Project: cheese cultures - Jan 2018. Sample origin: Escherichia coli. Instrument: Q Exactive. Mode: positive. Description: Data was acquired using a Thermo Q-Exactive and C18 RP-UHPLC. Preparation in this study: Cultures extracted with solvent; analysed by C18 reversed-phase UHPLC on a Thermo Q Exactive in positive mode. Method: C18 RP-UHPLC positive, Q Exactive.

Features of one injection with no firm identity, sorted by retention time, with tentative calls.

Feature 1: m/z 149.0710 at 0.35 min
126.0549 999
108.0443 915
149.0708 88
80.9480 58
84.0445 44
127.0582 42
Ion formula C8H9N2O+; adduct and structure open. Some main peaks are unassigned, so the spectrum may be mixed.

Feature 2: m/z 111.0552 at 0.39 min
111.0552 999 C5H7N2O+ (precursor)
83.0604 450 C4H7N2+ (loss of CO)
70.0654 356
82.0526 243
83.0493 153
55.0546 105 C4H7+ (loss of CN2O)
93.0446 46 C5H5N2+ (loss of H2O)
65.0389 38
82.0652 34
97.0074 21
69.0337 21 C4H5O+ (loss of CH2N2)
68.9973 19
Tentatively Imidazole-4-acetaldehyde, O=CCc1c[nH]cn1 (C5H6N2O, [M+H]+). This scan alone may not settle the call.
Possible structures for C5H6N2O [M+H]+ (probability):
- Imidazole-4-acetaldehyde, O=CCc1c[nH]cn1: 0.66
- 1,2-dihydropyrazine-2-carbaldehyde, O=CC1C=NC=CN1: 0.04
- none of these: 0.30

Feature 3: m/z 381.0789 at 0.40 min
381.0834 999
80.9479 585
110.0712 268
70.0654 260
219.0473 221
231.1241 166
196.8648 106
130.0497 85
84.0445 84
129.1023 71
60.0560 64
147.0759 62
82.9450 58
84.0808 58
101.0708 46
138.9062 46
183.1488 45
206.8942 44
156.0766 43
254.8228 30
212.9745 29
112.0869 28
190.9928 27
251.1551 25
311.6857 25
Low-mass fragments fit 156.0766 C6H10N3O2+, 147.0759 C5H11N2O3+, 130.0497 C5H8NO3+, 129.1023 C6H13N2O+, 110.0712 C5H8N3+, 101.0708 C4H9N2O+, 84.0808 C5H10N+, 84.0445 C4H6NO+, 70.0654 C4H8N+. Possible markers: 110.0712 (histidine immonium), 70.0654 (proline immonium). Formula: undetermined. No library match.

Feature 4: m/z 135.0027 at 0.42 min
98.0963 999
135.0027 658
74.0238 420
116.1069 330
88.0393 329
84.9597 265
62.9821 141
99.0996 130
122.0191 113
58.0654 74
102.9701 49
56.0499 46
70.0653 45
Formula: undetermined. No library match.

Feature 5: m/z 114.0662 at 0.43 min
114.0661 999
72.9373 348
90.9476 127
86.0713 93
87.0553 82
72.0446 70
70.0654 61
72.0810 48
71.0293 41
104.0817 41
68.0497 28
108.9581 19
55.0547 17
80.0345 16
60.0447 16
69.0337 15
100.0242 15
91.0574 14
Ion formula C4H8N3O+; adduct and structure open.

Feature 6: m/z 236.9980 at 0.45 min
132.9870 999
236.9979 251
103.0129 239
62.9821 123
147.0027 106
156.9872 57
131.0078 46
Candidate ion formulas, none certain: C8H10ClO4S+ (54% of fragment height). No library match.

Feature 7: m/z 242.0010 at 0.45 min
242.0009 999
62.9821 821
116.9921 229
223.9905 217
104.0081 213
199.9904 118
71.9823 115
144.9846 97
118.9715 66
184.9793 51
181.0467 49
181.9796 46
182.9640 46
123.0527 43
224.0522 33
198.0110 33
Mass differences fit H2O to 223.9905, C2H2O to 199.9904. Formula: undetermined. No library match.

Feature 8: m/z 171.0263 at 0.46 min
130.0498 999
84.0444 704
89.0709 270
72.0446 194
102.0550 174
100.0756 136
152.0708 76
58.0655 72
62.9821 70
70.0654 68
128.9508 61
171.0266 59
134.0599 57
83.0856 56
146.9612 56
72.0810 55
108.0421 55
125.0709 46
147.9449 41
Formula: undetermined. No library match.

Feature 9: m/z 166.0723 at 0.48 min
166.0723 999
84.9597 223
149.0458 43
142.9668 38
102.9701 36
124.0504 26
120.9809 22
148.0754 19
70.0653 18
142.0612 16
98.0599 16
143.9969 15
Ion formula C6H8N5O+; adduct and structure open.

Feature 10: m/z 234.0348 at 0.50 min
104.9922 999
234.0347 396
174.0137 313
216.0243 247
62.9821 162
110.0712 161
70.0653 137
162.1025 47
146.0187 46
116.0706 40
Mass differences fit H2O to 216.0243, C2H4O2 to 174.0137, C5H7NO3 to 104.9922. Candidate ion formulas, none certain: C8H13NO3PS+ (63% of fragment height). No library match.

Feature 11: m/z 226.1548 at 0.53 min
209.1283 999 C11H17N2O2+ (loss of NH3)
90.9766 946
226.1552 548 C11H20N3O2+ (precursor)
70.0653 185 C4H8N+
62.9820 179
148.0366 165
125.0708 138 C6H9N2O+
84.0809 113 C5H10N+
184.9804 98
158.9634 84
210.1320 73
166.0475 71
110.0714 48 C5H8N3+
201.0112 43
181.1336 43 C10H17N2O+ (loss of CH3NO)
Ion formula C11H20N3O2+; adduct and structure open. This scan alone may not settle the call.

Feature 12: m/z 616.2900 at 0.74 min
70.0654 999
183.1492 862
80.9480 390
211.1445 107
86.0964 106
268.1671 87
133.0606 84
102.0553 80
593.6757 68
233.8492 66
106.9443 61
Low-mass fragments fit 102.0553 C4H8NO2+, 86.0964 C5H12N+, 70.0654 C4H8N+. Possible markers: 70.0654 (proline immonium). Formula: undetermined. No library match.

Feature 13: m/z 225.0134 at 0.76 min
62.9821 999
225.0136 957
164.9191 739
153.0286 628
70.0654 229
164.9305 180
Reads as inorganic or metal-containing ion.

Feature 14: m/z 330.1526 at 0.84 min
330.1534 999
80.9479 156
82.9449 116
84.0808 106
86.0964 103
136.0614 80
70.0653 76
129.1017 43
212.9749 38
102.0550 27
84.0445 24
Low-mass fragments fit 102.0550 C4H8NO2+, 86.0964 C5H12N+, 84.0808 C5H10N+, 84.0445 C4H6NO+, 70.0653 C4H8N+. Possible markers: 86.0964 (leucine or isoleucine immonium), 84.0808 (lysine or pipecolate immonium), 84.0445 (glutamate or glutamine fragment). Formula: undetermined. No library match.

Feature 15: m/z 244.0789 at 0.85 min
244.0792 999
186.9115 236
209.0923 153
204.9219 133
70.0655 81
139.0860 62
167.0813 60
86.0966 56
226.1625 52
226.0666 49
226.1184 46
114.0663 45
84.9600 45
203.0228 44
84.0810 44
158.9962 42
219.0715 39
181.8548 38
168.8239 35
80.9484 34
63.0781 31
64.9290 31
Low-mass fragments fit 114.0663 C4H8N3O+, 86.0966 C5H12N+, 84.0810 C5H10N+, 70.0655 C4H8N+. Possible markers: 86.0966 (leucine or isoleucine immonium), 84.0810 (lysine or pipecolate immonium), 70.0655 (proline immonium). Formula: undetermined. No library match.

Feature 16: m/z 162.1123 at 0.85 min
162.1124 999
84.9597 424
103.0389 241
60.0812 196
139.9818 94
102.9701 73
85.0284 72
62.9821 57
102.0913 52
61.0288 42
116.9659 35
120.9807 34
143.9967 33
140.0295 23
Ion formula C7H16NO3+; adduct and structure open.

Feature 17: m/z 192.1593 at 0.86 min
192.1594 999 C9H22NO3+ (precursor)
174.1487 762 C9H20NO2+ (loss of H2O)
98.0964 238 C6H12N+ (loss of C3H10O3)
156.1382 238 C9H18NO+ (loss of 2 H2O)
151.9374 188
116.1069 121 C6H14NO+ (loss of C3H8O2)
128.0192 113
80.9479 78
84.9598 78
175.1526 43
168.9413 41
133.9269 39
109.9027 36
62.9821 35
[M+H]+ of C9H21NO3, probably Triisopropanolamine, CC(O)CN(CC(C)O)CC(C)O.
Possible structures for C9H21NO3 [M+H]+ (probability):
- Triisopropanolamine, CC(O)CN(CC(C)O)CC(C)O: 0.88
- none of these: 0.12

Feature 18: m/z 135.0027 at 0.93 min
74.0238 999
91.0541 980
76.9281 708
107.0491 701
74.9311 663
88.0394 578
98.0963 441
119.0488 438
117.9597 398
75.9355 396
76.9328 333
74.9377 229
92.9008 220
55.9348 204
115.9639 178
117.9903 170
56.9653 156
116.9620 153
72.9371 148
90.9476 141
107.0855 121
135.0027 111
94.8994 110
Formula: undetermined. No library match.

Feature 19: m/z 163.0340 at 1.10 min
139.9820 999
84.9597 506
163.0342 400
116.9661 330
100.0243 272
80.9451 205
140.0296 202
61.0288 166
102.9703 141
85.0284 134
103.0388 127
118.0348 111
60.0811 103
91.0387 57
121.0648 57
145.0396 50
Reads as inorganic or metal-containing ion.
